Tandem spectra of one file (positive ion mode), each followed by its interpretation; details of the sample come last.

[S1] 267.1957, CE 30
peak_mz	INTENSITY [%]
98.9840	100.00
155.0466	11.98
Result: The ion is C16H27O3+. A better scan would help confirm this. Much of the strong signal is not assigned to this ion. The spectrum may be mixed. RT 2.0 min.

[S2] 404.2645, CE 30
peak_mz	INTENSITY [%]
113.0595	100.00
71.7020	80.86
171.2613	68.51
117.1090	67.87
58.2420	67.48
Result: Tentative composition C20H38NO7+. A better scan would help confirm this. Much of the strong signal is not assigned to this ion. RT 2.0 min.

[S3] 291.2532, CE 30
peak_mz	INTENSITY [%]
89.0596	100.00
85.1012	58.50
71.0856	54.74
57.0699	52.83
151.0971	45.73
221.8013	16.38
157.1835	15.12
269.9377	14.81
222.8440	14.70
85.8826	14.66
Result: Likely 2-[2-(2-decoxyethoxy)ethoxy]ethanol, CCCCCCCCCCOCCOCCOCCO or a close isomer (C16H34O4, [M+H]+). Likely class: Organooxygen compounds. Confidence 0.70. RT 2.0 min.
Candidates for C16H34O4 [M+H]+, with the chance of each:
  0.70 2-[2-(2-decoxyethoxy)ethoxy]ethanol, CCCCCCCCCCOCCOCCOCCO
  0.30 not listed
Peak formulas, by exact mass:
  57.0699: C4H9+
  71.0856: C5H11+
  85.1012: C6H13+
  151.0971: C6H15O4+

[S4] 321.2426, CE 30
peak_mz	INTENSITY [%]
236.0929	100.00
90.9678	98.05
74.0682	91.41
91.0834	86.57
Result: The ion is C20H33O3+. A better scan would help confirm this. Much of the strong signal is not assigned to this ion. RT 2.1 min.

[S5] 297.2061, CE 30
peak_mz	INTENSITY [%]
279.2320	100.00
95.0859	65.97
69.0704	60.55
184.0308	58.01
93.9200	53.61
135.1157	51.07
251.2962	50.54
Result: Tentative composition C17H29O4+. A better scan would help confirm this. Much of the strong signal is not assigned to this ion. The spectrum may be mixed. RT 2.1 min.

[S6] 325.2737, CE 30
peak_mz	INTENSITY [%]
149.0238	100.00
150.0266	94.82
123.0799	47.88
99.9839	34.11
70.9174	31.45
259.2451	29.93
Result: Tentative composition C20H37O3+. A better scan would help confirm this. Much of the strong signal is not assigned to this ion. The spectrum may be mixed. RT 2.1 min.

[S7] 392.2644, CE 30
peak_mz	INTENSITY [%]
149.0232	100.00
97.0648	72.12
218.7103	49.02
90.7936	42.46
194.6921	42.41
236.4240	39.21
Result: Tentative composition C19H38NO7+. A better scan would help confirm this. Much of the strong signal is not assigned to this ion. The spectrum may be mixed. RT 2.1 min.

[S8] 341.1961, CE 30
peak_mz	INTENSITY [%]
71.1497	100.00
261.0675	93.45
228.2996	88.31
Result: Tentative composition C18H29O6+. A better scan would help confirm this. Much of the strong signal is not assigned to this ion. The spectrum may be mixed. RT 2.0 min.

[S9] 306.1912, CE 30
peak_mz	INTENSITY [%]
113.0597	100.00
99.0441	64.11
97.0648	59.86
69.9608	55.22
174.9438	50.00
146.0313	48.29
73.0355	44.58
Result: Tentative composition C14H28NO6+. A better scan would help confirm this. Confidence 0.88. RT 2.1 min.
Peak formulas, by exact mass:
  97.0648: C6H9O+
  99.0441: C5H7O2+
  113.0597: C6H9O2+

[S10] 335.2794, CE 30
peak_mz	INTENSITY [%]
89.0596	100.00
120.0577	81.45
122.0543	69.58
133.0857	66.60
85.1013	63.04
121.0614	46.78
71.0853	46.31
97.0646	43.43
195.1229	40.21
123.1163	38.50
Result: C18H39O5+; most likely C18H38O5 as [M+H]+. No structure assigned. Confidence 0.78. RT 2.0 min.
Candidates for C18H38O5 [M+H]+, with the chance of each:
  0.28 2-[2-[2-(2-decoxyethoxy)ethoxy]ethoxy]ethanol, CCCCCCCCCCOCCOCCOCCOCCO
  0.72 not listed
Peak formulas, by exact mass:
  71.0853: C5H11+
  85.1013: C6H13+
  97.0646: C6H9O+
  123.1163: C9H15+
  195.1229: C8H19O5+

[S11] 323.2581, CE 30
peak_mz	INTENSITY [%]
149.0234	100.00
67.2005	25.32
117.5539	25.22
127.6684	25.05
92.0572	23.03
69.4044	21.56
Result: The ion is C20H35O3+. A better scan would help confirm this. The spectrum may be mixed. RT 2.1 min.

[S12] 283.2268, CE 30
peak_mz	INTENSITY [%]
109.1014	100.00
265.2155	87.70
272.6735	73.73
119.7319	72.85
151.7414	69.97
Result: The ion is C17H31O3+. A better scan would help confirm this. Much of the strong signal is not assigned to this ion. The spectrum may be mixed. RT 2.1 min.

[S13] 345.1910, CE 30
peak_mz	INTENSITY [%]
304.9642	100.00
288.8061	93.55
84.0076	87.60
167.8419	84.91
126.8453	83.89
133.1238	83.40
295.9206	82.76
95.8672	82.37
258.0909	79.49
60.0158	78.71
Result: Tentative composition C17H29O7+. This ion alone may not settle the call. Much of the strong signal is not assigned to this ion. The spectrum may be mixed. RT 2.1 min.

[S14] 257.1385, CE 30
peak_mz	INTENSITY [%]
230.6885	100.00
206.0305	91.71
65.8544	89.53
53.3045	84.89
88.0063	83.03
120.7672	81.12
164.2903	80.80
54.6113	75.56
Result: Tentative composition C13H21O5+. This ion alone may not settle the call. Much of the strong signal is not assigned to this ion. The spectrum may be mixed. RT 2.1 min.

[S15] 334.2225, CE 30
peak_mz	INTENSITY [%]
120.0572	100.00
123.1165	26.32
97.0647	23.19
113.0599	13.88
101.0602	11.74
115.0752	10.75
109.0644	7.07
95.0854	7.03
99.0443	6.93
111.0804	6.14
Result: C16H32NO6+; most likely C16H28O6 as [M+NH4]+. No structure assigned. Confidence 0.72. The spectrum may be mixed. RT 2.0 min.
Peak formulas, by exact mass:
  95.0854: C7H11+
  97.0647: C6H9O+
  99.0443: C5H7O2+
  101.0602: C5H9O2+
  109.0644: C7H9O+
  111.0804: C7H11O+
  113.0599: C6H9O2+
  115.0752: C6H11O2+
  120.0572: C8H8O+•
  123.1165: C9H15+

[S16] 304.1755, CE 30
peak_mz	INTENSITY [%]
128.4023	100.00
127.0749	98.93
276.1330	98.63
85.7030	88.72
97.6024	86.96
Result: Tentative composition C14H26NO6+. A better scan would help confirm this. Much of the strong signal is not assigned to this ion. RT 2.1 min.

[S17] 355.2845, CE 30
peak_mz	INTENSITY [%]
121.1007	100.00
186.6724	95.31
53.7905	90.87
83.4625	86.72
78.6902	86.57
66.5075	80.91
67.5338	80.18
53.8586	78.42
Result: The ion is C21H39O4+. This ion alone may not settle the call. Much of the strong signal is not assigned to this ion. The spectrum may be mixed. RT 2.0 min.

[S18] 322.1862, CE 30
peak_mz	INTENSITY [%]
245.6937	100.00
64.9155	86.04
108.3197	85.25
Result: Tentative composition C14H28NO7+. A better scan would help confirm this. Much of the strong signal is not assigned to this ion. RT 2.1 min.

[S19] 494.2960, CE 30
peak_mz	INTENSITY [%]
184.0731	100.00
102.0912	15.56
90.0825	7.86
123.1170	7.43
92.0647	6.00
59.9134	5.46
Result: Low-mass fragments fit 123.1170 C9H15+, 102.0912 C5H12NO+. The spectrum may be mixed. RT 2.1 min.

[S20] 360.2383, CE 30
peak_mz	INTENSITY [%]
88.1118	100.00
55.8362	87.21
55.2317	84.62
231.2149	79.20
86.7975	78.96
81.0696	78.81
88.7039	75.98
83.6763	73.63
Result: Tentative composition C18H34NO6+. A better scan would help confirm this. Much of the strong signal is not assigned to this ion. The spectrum may be mixed. RT 2.0 min.

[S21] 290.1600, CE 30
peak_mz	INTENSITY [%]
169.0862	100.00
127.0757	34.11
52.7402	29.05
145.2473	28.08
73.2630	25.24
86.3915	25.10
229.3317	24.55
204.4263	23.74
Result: The ion is C13H24NO6+. A better scan would help confirm this. Much of the strong signal is not assigned to this ion. RT 2.1 min.

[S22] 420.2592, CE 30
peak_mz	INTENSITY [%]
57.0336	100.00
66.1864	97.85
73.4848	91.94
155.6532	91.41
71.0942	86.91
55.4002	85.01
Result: Tentative composition C20H38NO8+. A better scan would help confirm this. Much of the strong signal is not assigned to this ion. RT 2.1 min.

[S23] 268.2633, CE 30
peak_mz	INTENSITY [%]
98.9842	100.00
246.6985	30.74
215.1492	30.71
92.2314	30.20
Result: Tentative composition C17H34NO+. A better scan would help confirm this. Much of the strong signal is not assigned to this ion. The spectrum may be mixed. RT 2.1 min.

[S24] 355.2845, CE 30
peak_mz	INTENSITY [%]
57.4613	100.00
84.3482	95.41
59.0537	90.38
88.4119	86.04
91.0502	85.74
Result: The ion is C21H39O4+. A better scan would help confirm this. Much of the strong signal is not assigned to this ion. The spectrum may be mixed. RT 2.1 min.

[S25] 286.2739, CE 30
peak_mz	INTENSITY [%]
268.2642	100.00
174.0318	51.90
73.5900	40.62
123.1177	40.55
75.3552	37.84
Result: The ion is C17H36NO2+. The spectrum may be mixed. RT 2.1 min.

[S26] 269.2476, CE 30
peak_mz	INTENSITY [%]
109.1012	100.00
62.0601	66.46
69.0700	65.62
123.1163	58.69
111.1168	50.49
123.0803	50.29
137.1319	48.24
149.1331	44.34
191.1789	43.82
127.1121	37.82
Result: C17H33O2+; most likely C17H32O2 as [M+H]+. No structure assigned. Confidence 0.72. RT 2.0 min.
Peak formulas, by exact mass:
  69.0700: C5H9+
  109.1012: C8H13+
  111.1168: C8H15+
  123.0803: C8H11O+
  123.1163: C9H15+
  127.1121: C8H15O+
  137.1319: C10H17+
  191.1789: C14H23+ (loss of C3H10O2)

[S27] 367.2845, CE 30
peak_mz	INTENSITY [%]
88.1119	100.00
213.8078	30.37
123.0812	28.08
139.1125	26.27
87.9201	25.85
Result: Tentative composition C22H39O4+. This ion alone may not settle the call. Much of the strong signal is not assigned to this ion. The spectrum may be mixed. RT 2.0 min.

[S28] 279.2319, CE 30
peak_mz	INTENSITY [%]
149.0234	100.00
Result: Tentative composition C18H31O2+. This ion alone may not settle the call. Much of the strong signal is not assigned to this ion. The spectrum may be mixed. RT 2.1 min.

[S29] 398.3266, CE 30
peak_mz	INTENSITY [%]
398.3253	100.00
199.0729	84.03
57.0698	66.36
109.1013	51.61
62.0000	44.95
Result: Tentative composition C23H44NO4+. A better scan would help confirm this. Confidence 0.85. The spectrum may be mixed. RT 2.1 min.
Peak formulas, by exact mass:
  57.0698: C4H9+
  109.1013: C8H13+
  398.3253: precursor

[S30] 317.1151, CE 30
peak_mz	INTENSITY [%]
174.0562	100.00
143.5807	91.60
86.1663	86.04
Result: The ion is C16H22KO4+. This ion alone may not settle the call. Much of the strong signal is not assigned to this ion. RT 2.0 min.

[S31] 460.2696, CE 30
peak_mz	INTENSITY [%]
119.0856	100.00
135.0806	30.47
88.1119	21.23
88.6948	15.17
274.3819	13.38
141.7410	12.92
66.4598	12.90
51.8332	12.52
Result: Tentative composition C26H38NO6+. A better scan would help confirm this. Confidence 0.80. The spectrum may be mixed. RT 2.0 min.
Peak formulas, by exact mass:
  119.0856: C9H11+
  135.0806: C9H11O+

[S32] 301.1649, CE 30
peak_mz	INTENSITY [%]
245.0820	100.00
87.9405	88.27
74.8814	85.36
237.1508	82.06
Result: Tentative composition C15H25O6+. A better scan would help confirm this. The spectrum may be mixed. RT 2.0 min.

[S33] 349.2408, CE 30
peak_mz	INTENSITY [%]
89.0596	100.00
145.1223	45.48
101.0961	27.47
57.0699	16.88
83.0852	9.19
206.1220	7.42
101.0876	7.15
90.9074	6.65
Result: Tentative composition C17H34NO6+. The selected precursor is its M+1 isotope peak. Confidence 0.83. RT 2.1 min.

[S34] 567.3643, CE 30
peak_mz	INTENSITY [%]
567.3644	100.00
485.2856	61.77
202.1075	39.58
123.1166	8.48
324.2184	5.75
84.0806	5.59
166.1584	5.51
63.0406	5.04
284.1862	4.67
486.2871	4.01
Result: C30H51N2O8+; most likely C30H50N2O8 as [M+H]+. No structure assigned. Confidence 0.73. RT 2.0 min.
Peak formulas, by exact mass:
  84.0806: C5H10N+
  123.1166: C9H15+
  166.1584: C11H20N+
  202.1075: C9H16NO4+
  485.2856: C24H41N2O8+ (loss of C6H10)
  567.3644: precursor

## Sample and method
Organism or sample type: Caenorhabditis elegans
MS platform: Thermo Orbitrap ID-X Tribrid
Medium: NGM plates with OP50, 51 mM NaCl
Material: whole worms (day 1 adults)
Method: positive mode lipidomics, C18
Time: day 1 adult
Genotype: osm-8(dr170) mutant
Run details: sample source: C.Elegans tissue
Title: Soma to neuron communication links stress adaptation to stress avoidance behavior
